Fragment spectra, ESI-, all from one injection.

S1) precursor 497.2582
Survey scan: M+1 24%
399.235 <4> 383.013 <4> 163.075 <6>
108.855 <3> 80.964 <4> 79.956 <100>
Tentative composition C26H41O7S-. This scan alone may not settle the call. It comes off at 11.6 min. CE 60.

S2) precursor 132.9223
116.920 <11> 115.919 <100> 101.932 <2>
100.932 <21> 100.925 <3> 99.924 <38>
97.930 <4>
Reads as inorganic or metal-containing ion. Confidence 0.80. It comes off at 11.6 min. CE 60.

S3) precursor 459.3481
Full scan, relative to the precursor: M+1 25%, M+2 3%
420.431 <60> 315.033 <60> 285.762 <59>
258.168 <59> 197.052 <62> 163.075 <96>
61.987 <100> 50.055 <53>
Tentative composition C29H47O4-. This scan alone may not settle the call. Some main peaks are unassigned, so the spectrum may be mixed. It comes off at 11.7 min. CE 60.

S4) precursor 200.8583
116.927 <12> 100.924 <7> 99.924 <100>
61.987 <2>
Reads as inorganic or metal-containing ion. Confidence 0.80. It comes off at 11.7 min. CE 60.

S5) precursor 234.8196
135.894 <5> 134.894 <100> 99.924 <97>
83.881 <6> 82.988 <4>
Reads as inorganic or metal-containing ion. Confidence 0.80. It comes off at 11.7 min. CE 60.

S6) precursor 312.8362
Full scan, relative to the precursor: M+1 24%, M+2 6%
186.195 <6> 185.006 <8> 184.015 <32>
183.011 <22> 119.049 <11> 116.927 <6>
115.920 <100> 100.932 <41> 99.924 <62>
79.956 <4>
Reads as inorganic or metal-containing ion. Confidence 0.80. It comes off at 11.8 min. CE 60.

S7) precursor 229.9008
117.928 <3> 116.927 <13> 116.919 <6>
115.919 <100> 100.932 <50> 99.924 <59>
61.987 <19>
Reads as inorganic or metal-containing ion. Confidence 0.80. It comes off at 11.8 min. CE 60.

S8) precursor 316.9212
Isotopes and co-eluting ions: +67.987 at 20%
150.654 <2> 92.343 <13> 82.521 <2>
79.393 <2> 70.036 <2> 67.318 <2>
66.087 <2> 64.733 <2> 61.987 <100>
Tentative composition C7H8ClO6P2S-. Some main peaks are unassigned, so the spectrum may be mixed. It comes off at 11.8 min. CE 60.

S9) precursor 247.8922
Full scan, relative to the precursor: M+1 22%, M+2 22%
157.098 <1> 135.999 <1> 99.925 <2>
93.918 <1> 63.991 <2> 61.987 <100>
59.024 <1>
Reads as inorganic or metal-containing ion. This scan alone may not settle the call. Confidence 0.78. It comes off at 11.9 min. CE 60.

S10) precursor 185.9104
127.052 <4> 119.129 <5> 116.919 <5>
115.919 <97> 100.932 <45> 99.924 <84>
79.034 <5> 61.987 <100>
Reads as inorganic or metal-containing ion. Confidence 0.80. It comes off at 11.9 min. CE 60.

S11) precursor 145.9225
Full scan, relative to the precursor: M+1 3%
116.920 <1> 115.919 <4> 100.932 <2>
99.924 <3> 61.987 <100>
Reads as inorganic or metal-containing ion. Confidence 0.80. It comes off at 12.0 min. CE 60.

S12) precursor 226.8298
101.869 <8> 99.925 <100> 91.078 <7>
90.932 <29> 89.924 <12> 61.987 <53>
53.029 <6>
Reads as inorganic or metal-containing ion. Confidence 0.80. It comes off at 12.0 min. CE 60.

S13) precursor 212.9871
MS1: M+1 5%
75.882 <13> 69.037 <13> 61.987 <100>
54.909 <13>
Reads as inorganic or metal-containing ion. Confidence 0.65. It comes off at 12.0 min. CE 60.

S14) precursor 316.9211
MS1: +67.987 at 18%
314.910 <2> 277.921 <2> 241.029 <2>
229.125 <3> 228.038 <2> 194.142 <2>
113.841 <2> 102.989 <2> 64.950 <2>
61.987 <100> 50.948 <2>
Reads as inorganic or metal-containing ion. Confidence 0.65. It comes off at 12.0 min. CE 60.

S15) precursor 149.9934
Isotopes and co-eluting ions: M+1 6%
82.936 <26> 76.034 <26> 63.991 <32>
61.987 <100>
Reads as inorganic or metal-containing ion. This scan alone may not settle the call. Confidence 0.78. It comes off at 12.1 min. CE 60.

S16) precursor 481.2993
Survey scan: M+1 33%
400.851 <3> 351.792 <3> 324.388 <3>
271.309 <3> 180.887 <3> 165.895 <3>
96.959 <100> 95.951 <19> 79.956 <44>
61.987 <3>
Tentative composition C27H45O5S-. It comes off at 12.1 min. CE 60.

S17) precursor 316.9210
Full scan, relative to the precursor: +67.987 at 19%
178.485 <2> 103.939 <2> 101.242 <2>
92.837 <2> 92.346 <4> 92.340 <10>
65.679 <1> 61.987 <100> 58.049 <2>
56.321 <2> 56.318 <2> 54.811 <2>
Tentative composition C7H8ClO6P2S-. This scan alone may not settle the call. Some main peaks are unassigned, so the spectrum may be mixed. It comes off at 12.3 min. CE 60.

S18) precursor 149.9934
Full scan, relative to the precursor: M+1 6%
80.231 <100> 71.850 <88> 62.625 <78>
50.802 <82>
Reads as inorganic or metal-containing ion. This scan alone may not settle the call. Confidence 0.78. It comes off at 12.3 min. CE 60.

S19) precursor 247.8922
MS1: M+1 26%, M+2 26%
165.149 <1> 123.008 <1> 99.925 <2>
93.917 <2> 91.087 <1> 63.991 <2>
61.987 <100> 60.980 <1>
Reads as inorganic or metal-containing ion. Confidence 0.80. It comes off at 12.3 min. CE 60.

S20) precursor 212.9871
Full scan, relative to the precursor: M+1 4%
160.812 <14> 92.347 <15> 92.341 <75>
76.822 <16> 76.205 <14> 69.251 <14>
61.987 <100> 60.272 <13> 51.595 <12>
Reads as inorganic or metal-containing ion. This scan alone may not settle the call. Confidence 0.78. It comes off at 12.3 min. CE 60.

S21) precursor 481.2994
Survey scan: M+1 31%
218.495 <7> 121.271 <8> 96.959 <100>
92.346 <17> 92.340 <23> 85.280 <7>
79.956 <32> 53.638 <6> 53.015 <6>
C27H45O5S-; most likely C27H46O5S as [M-H]-. No structure assigned. It comes off at 12.3 min. CE 60.

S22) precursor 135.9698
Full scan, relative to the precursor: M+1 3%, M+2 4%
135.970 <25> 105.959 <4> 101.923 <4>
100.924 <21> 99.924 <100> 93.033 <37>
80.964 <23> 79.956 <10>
Reads as inorganic or metal-containing ion. Confidence 0.80. It comes off at 12.4 min. CE 60.

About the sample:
Source: Rattus norvegicus
Acquired on: Thermo Q Exactive Orbitrap
Material: feces
Health: healthy control
Treatment: normal saline (control)
Run details: concentration: 0.90%; chromatography: Reversed phase; ACQUITY UPLC HSS T3 (100 x 2.1mm, 1.8um)
Study: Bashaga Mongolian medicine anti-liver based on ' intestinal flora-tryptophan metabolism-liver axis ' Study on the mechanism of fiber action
